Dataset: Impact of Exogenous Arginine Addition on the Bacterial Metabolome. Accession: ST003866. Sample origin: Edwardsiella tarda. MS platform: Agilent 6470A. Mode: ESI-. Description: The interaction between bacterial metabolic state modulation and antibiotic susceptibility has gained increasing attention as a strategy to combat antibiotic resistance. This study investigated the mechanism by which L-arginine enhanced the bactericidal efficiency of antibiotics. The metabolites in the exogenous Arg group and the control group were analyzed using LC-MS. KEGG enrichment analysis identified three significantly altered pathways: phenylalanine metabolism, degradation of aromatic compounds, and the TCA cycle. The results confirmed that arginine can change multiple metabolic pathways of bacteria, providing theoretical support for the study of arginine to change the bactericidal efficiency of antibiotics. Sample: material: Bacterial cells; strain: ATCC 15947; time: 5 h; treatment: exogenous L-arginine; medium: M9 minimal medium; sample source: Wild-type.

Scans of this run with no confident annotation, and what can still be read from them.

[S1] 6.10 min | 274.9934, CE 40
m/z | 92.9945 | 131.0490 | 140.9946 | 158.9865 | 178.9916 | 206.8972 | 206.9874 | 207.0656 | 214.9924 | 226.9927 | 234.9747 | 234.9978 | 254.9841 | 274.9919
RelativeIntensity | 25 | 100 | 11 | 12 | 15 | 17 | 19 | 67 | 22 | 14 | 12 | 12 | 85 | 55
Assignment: Tentative composition C7H3F7NaO2-. This ion alone may not settle the call. The spectrum may be mixed.

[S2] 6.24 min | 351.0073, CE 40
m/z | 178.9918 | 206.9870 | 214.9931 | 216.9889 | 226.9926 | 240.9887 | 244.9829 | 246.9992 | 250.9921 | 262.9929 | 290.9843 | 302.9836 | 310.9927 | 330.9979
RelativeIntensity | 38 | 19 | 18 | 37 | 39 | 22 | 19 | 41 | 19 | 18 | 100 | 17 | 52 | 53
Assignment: Precursor loses HF to 330.9979, C2H4O2 to 290.9843. The spectrum may be mixed.

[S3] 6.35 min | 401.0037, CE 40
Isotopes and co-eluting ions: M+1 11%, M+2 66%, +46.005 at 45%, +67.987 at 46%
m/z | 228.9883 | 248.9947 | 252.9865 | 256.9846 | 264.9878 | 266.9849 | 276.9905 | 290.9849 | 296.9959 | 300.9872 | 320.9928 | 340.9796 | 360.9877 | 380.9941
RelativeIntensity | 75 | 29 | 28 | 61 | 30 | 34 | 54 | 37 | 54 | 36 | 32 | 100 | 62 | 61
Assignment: Precursor loses HF to 380.9941, C2H4O2 to 340.9796.

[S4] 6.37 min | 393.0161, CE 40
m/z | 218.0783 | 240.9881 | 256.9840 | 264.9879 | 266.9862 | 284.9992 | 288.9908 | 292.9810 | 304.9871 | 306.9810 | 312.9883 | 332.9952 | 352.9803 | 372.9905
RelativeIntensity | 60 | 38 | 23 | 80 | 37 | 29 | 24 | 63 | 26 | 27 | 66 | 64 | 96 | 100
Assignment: Candidate ion formulas, none certain: C16H11Cl2N4O4- (96% of fragment height). Precursor loses C2H4O2 to 332.9952. The spectrum may be mixed.

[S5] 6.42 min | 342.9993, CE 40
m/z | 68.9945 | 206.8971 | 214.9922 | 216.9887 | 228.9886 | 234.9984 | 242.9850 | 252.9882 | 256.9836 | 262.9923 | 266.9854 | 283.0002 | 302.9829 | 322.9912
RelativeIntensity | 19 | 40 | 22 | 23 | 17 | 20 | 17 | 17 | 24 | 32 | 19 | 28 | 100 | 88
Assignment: Precursor loses HF to 322.9912. The spectrum may be mixed.

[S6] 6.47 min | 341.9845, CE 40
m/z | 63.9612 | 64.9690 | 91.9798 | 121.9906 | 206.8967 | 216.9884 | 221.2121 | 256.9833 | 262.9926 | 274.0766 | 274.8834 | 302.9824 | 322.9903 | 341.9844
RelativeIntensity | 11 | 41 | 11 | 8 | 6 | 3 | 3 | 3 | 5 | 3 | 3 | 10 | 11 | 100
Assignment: Candidate ion formulas, none certain: C11H8N3O6S2- (63% of fragment height).

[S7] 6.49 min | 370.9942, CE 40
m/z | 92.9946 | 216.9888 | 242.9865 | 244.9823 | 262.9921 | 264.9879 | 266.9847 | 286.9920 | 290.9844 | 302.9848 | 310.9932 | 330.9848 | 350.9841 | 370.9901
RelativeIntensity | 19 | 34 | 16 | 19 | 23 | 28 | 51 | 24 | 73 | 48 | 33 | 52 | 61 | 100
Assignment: Precursor loses HF to 350.9841. The spectrum may be mixed.

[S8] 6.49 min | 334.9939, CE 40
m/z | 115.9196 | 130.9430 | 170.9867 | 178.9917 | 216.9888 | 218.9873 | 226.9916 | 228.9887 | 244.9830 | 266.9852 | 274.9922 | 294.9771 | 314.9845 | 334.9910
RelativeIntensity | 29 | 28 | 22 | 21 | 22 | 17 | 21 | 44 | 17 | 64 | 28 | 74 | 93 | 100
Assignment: Precursor loses HF to 314.9845. The spectrum may be mixed.

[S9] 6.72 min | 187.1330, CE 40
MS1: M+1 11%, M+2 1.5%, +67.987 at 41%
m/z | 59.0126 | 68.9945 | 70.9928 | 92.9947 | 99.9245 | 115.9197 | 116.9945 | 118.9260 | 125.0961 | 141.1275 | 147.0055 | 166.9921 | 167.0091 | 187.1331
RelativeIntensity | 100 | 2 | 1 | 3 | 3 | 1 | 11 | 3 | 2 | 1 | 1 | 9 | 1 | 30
ann | C2H3O2- (loss of C8H16O) | - | - | - | - | - | - | - | - | - | - | - | - | C10H19O3- precursor
Assignment: C10H19O3-; most likely C10H20O3 as [M-H]-. No structure assigned. Confidence 0.90.
Possible structures for C10H20O3 [M-H]- (probability): 3-Hydroxydecanoic acid, CCCCCCCC(O)CC(=O)O 27%; none of these 73%

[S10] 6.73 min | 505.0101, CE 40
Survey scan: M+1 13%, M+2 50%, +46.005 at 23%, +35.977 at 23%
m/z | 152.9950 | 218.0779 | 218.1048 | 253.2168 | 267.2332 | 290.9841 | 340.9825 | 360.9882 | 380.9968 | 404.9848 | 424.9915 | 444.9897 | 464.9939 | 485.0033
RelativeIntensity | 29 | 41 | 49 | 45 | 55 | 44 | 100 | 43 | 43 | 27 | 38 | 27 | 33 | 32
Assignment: Precursor loses HF to 485.0033, C2H4O2 to 444.9897.

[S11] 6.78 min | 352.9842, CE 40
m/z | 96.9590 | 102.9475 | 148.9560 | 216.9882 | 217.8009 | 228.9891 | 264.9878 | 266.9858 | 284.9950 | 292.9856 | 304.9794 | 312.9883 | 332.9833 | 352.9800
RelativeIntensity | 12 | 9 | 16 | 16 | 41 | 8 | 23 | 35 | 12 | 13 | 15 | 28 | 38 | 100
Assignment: Precursor loses CH4S to 304.9794. The spectrum may be mixed.

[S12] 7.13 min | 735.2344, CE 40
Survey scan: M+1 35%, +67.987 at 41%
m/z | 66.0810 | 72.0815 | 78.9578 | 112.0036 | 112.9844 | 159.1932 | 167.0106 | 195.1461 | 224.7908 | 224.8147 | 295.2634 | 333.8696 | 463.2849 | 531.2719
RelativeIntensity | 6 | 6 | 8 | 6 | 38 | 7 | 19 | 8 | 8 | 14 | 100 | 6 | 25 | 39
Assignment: No confident match or formula.

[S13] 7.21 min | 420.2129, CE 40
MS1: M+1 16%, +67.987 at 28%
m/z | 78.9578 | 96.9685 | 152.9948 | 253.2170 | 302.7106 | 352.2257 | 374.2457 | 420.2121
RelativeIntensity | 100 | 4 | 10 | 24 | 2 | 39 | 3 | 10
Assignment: Candidate ion formulas, none certain: C19H35NO7P- (89% of fragment height). Top candidate: [M-H]- of C19H36NO7P. If C19H35NO7P-: assigned ions: 253.2170 C16H29O2-, 152.9948 C3H6O5P-, 78.9578 O3P-.

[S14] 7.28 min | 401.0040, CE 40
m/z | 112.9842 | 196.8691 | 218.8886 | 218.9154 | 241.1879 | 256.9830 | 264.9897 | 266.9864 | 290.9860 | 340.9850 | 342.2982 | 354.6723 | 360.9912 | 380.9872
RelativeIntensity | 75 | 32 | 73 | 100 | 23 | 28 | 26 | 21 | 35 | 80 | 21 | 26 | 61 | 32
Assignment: Likely inorganic or metal-containing ion. Confidence 0.65. The spectrum may be mixed.

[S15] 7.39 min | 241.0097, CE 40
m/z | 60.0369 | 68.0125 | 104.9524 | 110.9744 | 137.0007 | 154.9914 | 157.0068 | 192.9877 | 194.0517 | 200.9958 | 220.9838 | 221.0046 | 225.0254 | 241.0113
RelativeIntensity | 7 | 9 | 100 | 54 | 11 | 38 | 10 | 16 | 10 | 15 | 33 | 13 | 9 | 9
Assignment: Tentative composition C6H4F7O2-. This spectrum alone may not be enough to confirm it. The spectrum may be mixed.

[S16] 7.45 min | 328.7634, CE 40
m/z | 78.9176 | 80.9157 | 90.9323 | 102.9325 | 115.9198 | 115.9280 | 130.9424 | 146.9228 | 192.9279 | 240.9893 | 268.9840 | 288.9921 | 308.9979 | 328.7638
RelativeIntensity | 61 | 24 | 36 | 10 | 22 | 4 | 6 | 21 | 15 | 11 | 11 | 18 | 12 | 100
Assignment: Likely inorganic or metal-containing ion. Confidence 0.65. The spectrum may be mixed.

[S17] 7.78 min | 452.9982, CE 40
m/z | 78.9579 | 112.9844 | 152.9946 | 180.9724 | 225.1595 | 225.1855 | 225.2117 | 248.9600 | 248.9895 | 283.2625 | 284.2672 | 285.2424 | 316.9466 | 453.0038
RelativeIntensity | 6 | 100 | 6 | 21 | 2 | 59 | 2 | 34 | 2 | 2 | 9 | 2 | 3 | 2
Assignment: Likely inorganic or metal-containing ion. Confidence 0.80. The spectrum may be mixed.

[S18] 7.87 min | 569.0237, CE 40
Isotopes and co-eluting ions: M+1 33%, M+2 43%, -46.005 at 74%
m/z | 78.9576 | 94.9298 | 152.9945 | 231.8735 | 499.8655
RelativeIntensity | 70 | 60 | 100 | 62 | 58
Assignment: Likely inorganic or metal-containing ion. Confidence 0.65.

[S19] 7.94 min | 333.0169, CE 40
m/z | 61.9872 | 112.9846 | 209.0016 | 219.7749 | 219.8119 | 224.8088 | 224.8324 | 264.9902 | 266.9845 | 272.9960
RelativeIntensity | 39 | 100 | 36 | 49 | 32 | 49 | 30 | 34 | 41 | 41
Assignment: Likely inorganic or metal-containing ion. Confidence 0.65. The spectrum may be mixed.

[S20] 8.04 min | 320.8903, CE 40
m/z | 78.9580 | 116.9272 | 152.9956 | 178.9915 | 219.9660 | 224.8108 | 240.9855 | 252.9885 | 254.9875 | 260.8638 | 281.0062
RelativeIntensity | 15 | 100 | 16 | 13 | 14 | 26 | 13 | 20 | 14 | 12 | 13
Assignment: Likely inorganic or metal-containing ion. Confidence 0.65. The spectrum may be mixed.

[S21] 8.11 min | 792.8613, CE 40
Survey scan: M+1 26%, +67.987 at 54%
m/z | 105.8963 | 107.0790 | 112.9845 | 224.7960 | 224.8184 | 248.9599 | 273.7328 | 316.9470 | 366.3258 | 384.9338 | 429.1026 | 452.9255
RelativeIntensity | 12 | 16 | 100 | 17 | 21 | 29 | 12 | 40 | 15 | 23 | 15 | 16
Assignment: Likely salt cluster ion: C12H8O20F6Na9-. Confidence 0.64.

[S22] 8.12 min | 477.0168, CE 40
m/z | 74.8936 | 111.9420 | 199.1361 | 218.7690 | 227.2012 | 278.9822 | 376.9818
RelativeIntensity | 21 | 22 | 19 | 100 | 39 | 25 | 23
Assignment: Likely inorganic or metal-containing ion. Confidence 0.65. The spectrum may be mixed.

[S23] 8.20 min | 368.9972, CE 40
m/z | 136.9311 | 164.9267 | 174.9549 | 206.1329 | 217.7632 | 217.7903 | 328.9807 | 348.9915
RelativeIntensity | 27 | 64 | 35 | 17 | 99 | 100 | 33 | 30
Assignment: Likely inorganic or metal-containing ion. Confidence 0.65. The spectrum may be mixed.

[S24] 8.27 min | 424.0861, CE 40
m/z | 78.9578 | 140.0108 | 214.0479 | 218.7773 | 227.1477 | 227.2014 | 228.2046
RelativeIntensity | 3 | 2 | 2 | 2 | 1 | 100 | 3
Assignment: Likely multiply charged ion. This ion alone may not settle the call. Confidence 0.90.

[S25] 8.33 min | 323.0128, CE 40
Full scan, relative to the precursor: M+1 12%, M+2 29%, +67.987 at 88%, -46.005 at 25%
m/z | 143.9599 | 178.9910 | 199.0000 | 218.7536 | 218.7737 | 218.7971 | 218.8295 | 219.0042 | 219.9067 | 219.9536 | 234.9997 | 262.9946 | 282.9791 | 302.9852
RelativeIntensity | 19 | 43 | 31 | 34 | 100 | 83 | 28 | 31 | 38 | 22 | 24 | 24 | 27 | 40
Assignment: Likely inorganic or metal-containing ion. Confidence 0.65.

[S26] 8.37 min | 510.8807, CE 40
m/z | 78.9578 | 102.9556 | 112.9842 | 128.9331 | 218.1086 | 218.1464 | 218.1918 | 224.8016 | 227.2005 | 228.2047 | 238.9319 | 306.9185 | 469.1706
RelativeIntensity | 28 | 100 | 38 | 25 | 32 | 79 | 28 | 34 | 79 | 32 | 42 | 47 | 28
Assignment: Likely inorganic or metal-containing ion. This scan alone may not settle the call. Confidence 0.78. The spectrum may be mixed.

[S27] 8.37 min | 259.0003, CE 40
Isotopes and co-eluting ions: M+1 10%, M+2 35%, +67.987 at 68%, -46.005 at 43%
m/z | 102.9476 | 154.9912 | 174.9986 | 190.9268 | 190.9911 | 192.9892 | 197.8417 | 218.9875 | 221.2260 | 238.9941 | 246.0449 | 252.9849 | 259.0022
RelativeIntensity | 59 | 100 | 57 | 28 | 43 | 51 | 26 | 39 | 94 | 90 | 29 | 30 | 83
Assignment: Likely copper adduct ion: CuC6H11N3O3Na-. Confidence 0.67.

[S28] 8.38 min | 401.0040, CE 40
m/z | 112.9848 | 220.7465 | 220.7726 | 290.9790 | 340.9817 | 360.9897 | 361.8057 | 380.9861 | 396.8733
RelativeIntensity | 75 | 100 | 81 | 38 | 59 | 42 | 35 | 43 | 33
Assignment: Likely inorganic or metal-containing ion. Confidence 0.65. The spectrum may be mixed.

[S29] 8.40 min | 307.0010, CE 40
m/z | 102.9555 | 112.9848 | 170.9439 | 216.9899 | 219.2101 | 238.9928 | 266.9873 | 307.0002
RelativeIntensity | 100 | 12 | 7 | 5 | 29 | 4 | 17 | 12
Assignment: Likely inorganic or metal-containing ion. Confidence 0.80. The spectrum may be mixed.
